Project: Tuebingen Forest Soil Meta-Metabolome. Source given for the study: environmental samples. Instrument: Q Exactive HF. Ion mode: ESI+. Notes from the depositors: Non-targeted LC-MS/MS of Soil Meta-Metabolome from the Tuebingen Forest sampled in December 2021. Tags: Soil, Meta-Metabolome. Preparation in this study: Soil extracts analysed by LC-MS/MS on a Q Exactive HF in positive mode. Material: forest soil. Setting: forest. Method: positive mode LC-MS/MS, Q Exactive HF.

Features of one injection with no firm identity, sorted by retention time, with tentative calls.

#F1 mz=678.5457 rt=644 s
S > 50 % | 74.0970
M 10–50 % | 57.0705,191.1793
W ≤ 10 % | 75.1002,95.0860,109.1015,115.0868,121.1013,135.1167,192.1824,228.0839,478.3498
Small ions: 95.0860 C7H11+, 74.0970 C4H12N+.

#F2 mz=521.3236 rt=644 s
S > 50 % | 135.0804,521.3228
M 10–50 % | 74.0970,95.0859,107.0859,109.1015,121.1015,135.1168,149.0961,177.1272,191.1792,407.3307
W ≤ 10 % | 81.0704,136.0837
Small ions: 149.0961 C10H13O+, 135.0804 C9H11O+, 109.1015 C8H13+, 107.0859 C8H11+, 95.0859 C7H11+, 81.0704 C6H9+.

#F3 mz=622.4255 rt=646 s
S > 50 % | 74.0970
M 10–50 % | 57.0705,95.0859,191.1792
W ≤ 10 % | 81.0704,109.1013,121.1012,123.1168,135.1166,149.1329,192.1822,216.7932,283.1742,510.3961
Formula candidates: C42H56NO3+, score 0.56. If right, neutral C42H55NO3, [M+H]+. If C42H56NO3+: fragment formulas: 191.1792 C14H23+, 149.1329 C11H17+, 123.1168 C9H15+, 109.1013 C8H13+, 95.0859 C7H11+, 81.0704 C6H9+, 74.0970 C4H12N+, 57.0705 C4H9+.

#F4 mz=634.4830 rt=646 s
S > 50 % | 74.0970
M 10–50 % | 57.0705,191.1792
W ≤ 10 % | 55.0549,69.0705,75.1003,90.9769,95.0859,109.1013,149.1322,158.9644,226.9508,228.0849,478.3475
Small ions: 109.1013 C8H13+, 95.0859 C7H11+, 74.0970 C4H12N+. Formula candidates: C41H64NO4+, score 0.49.

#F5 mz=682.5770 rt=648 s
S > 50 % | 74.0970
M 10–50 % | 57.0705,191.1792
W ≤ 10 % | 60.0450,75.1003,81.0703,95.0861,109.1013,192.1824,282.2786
Formula candidates: C44H76NO4+, score 0.77. If C44H76NO4+: main product ions: 191.1792 C14H23+, 95.0861 C7H11+, 57.0705 C4H9+.

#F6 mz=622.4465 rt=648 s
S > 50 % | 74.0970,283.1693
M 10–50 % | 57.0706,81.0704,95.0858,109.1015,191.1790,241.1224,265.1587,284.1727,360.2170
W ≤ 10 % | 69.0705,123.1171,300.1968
Small ions: 123.1171 C9H15+, 109.1015 C8H13+, 95.0858 C7H11+, 81.0704 C6H9+.

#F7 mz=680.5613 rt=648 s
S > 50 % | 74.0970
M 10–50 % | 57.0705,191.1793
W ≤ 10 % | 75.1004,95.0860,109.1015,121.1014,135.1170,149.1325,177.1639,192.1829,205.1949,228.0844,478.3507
Small ions: 149.1325 C11H17+, 109.1015 C8H13+, 95.0860 C7H11+.

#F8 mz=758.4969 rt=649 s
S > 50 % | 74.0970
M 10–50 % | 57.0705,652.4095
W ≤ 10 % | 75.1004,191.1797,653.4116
Ion formula probably C45H69NNaO7+. Another ion of the same compound would help confirm this.
Peaks: 191.1797 = C14H23+; 74.0970 = C4H12N+; 57.0705 = C4H9+

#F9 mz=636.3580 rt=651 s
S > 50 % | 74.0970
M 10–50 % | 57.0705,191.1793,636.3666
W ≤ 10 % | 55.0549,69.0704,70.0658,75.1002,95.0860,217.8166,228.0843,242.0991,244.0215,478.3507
Small ions: 95.0860 C7H11+, 74.0970 C4H12N+, 69.0704 C5H9+.

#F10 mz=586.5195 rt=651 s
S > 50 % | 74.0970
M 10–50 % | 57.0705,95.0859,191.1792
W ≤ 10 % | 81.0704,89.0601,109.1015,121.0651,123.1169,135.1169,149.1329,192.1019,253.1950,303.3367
Small ions: 149.1329 C11H17+, 123.1169 C9H15+, 121.0651 C8H9O+, 109.1015 C8H13+, 95.0859 C7H11+, 89.0601 C4H9O2+, 81.0704 C6H9+.

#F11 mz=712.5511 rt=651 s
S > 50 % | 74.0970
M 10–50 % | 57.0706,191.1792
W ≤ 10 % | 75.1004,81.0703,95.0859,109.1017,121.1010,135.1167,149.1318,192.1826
Small ions: 109.1017 C8H13+, 95.0859 C7H11+, 74.0970 C4H12N+.

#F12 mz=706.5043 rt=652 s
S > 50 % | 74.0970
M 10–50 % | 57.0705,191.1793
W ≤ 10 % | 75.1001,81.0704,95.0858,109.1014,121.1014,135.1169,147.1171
Small ions: 74.0970 C4H12N+. Formula candidates: C44H68NO6+, score 0.43.

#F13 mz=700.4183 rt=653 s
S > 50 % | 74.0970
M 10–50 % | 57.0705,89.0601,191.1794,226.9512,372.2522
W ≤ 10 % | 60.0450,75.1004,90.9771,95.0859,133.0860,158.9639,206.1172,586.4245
Small ions: 95.0859 C7H11+, 89.0601 C4H9O2+.

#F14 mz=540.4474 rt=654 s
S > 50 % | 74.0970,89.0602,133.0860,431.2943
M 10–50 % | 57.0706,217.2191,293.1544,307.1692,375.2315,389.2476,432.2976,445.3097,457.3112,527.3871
Ion formula C28H62NO8+; adduct and structure open. A better scan would help confirm this. Much of the strong signal is not assigned to this ion.

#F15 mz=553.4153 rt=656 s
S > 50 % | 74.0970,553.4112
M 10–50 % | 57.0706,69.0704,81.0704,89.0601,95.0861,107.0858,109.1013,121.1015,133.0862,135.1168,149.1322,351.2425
Small ions: 149.1322 C11H17+, 109.1013 C8H13+, 107.0858 C8H11+, 89.0601 C4H9O2+, 81.0704 C6H9+, 69.0704 C5H9+. Possible markers: 89.0601 (polyethylene glycol unit).

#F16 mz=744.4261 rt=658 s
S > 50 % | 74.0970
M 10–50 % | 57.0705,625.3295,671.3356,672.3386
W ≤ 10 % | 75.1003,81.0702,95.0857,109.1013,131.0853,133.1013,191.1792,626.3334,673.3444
Small ions: 95.0857 C7H11+, 74.0970 C4H12N+. Formula candidates: C48H58NO6+, score 0.31.

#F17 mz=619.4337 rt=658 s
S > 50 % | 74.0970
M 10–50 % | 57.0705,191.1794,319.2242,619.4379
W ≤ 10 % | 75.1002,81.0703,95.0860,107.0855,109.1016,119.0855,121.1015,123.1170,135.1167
Small ions: 123.1170 C9H15+, 109.1016 C8H13+, 95.0860 C7H11+, 81.0703 C6H9+, 74.0970 C4H12N+.

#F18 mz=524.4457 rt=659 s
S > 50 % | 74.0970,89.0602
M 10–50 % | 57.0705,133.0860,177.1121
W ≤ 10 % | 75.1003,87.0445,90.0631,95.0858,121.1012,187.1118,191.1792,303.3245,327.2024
Small ions: 89.0602 C4H9O2+. Possible markers: 89.0602 (polyethylene glycol unit).

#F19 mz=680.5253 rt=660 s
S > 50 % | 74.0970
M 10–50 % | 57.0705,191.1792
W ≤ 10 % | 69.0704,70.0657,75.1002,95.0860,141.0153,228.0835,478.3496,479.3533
Ion formula probably C43H70NO5+.
Peaks: 191.1792 = C14H23+; 57.0705 = C4H9+

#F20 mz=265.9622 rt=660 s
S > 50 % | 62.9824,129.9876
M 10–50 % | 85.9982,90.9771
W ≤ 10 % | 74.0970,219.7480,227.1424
Reads as inorganic or metal-containing ion.

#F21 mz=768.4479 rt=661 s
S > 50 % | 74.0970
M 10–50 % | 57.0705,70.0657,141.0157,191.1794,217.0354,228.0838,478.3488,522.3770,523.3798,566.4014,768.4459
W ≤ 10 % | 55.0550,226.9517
Small ions: 74.0970 C4H12N+.

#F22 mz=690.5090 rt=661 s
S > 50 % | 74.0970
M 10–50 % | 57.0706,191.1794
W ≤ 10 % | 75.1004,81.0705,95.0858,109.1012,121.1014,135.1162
Ion formula probably C44H68NO5+.
Peaks: 191.1794 = C14H23+; 95.0858 = C7H11+; 57.0706 = C4H9+

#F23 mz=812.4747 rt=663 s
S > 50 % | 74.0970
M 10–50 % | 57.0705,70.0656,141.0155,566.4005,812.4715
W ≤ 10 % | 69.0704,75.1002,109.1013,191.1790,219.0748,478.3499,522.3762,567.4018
Small ions: 74.0970 C4H12N+, 70.0656 C4H8N+, 69.0704 C5H9+.

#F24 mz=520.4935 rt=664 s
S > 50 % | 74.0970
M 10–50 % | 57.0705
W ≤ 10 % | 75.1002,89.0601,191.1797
Small ions: 89.0601 C4H9O2+, 74.0970 C4H12N+.

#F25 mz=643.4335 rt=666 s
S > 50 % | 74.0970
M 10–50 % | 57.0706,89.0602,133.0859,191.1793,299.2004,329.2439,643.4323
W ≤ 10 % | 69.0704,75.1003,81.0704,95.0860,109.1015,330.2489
Ion formula C40H60NaO5+; adduct and structure open. Another ion of the same compound would help confirm this.

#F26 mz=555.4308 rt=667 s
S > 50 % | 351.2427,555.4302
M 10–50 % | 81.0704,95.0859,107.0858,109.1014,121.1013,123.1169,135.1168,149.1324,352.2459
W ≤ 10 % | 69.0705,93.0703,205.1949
Formula candidates: C38H55N2O+, score 0.63. If right, neutral C38H54N2O, [M+H]+. If C38H55N2O+: peaks explained: 351.2427 C23H31N2O+, 205.1949 C15H25+, 149.1324 C11H17+, 123.1169 C9H15+, 109.1014 C8H13+, 107.0858 C8H11+, 95.0859 C7H11+, 93.0703 C7H9+, 81.0704 C6H9+, 69.0705 C5H9+.

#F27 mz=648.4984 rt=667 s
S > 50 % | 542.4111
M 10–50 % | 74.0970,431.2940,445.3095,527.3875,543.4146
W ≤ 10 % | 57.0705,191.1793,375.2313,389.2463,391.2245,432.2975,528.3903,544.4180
Ion formula probably C42H66NO4+. A better scan would help confirm this.
Peaks: 542.4111 = C38H54O2+•; 445.3095 = C31H41O2+; 431.2940 = C30H39O2+; 375.2313 = C26H31O2+; 191.1793 = C14H23+; 57.0705 = C4H9+

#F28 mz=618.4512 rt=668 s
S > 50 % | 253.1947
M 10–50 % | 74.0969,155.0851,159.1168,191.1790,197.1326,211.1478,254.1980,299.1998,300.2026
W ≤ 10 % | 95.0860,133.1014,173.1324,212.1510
Ion formula probably C40H60NO4+.
Peaks: 253.1947 = C19H25+; 211.1478 = C16H19+; 197.1326 = C15H17+; 191.1790 = C14H23+; 173.1324 = C13H17+; 159.1168 = C12H15+; 155.0851 = C12H11+; 95.0860 = C7H11+; 74.0969 = C4H12N+

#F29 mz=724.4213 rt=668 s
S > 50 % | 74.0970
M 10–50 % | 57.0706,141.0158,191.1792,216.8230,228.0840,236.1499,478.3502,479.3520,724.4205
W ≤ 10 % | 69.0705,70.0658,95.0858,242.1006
Small ions: 95.0858 C7H11+.
